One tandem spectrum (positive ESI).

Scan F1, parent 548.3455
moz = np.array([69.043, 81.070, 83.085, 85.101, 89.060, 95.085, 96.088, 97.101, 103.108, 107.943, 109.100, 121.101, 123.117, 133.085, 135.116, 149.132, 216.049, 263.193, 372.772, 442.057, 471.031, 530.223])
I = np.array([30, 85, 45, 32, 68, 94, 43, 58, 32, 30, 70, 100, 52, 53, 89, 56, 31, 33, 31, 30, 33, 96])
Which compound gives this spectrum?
Ion formula probably C24H54NO10S+. The call may need more than this one scan. (p = 0.64). Observed at 625 s.
Peak formulas, by exact mass: 81.070 C6H9+; 83.085 C6H11+; 85.101 C6H13+; 89.060 C4H9O2+; 95.085 C7H11+; 97.101 C7H13+; 109.100 C8H13+; 121.101 C9H13+; 123.117 C9H15+; 135.116 C10H15+; 149.132 C11H17+; 216.049 C8H10NO6+

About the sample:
Source given for the study: environmental samples
Mass spectrometer: LTQ Orbitrap Elite
Study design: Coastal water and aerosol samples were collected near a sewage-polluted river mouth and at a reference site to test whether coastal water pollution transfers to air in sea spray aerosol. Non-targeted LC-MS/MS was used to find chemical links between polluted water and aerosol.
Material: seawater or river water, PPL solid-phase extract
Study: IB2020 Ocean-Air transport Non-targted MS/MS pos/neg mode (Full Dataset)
